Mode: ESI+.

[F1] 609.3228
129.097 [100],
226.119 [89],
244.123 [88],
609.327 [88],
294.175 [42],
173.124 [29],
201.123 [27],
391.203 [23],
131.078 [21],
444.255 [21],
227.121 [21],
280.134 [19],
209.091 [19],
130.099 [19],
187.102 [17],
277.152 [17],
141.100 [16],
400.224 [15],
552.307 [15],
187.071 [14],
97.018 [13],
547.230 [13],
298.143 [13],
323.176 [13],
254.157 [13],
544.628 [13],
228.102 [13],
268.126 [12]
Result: Likely formula C28H44N6O9 ([M+H]+, ion C28H45N6O9+). This scan alone may not settle the call. Retention 178 s.
Chance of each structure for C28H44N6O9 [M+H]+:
0.06 CC(C)CC(NC(=O)C(N)CO)C(=O)NC(CC(=O)O)C(=O)NC(CCCCN)C(=O)NC(Cc1ccccc1)C(=O)O (in silico)
0.05 CCC(C)C(NC(=O)C(N)CO)C(=O)NC(CC(=O)O)C(=O)NC(CCCCN)C(=O)NC(Cc1ccccc1)C(=O)O (in silico)
0.89 something else
Peak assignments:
201.123 = C9H17N2O3+
209.091 = C10H13N2O3+
228.102 = C14H14NO2+
244.123 = C5H18N5O6+
280.134 = C18H18NO2+
294.175 = C10H24N5O5+
298.143 = C18H20NO3+
444.255 = C22H38NO8+
609.327 = C28H45N6O9+ precursor

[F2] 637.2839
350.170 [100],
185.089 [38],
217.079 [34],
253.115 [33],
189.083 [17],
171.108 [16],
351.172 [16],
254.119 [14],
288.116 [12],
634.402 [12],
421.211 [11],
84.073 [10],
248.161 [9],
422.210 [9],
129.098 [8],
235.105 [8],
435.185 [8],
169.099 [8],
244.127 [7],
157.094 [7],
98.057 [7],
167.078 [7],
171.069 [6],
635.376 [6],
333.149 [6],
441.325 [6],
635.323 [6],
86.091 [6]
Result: Likely formula C28H40N6O11 ([M+H]+, ion C28H41N6O11+). This scan alone may not settle the call. Retention 189 s.
Peak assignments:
350.170 = C17H24N3O5+

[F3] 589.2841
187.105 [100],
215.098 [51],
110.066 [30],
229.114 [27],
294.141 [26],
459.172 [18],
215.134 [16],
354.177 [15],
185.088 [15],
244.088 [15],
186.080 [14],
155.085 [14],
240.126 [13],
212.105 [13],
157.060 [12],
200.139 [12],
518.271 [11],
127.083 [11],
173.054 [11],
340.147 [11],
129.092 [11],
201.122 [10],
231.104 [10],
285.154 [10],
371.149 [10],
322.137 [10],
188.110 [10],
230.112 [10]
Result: Small ions: 173.054 C6H9N2O4+, 155.085 C12H11+, 129.092 C7H13O2+. Retention 182 s.

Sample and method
Species: Homo sapiens
Acquired on: maXis
Method: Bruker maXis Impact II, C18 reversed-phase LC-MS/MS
Material: sputum
Clinical group: cystic fibrosis
Extract: ethyl acetate and methanol
Dataset: Longitudinal CF Sputum Samples
Tags: Cystic Fibrosis
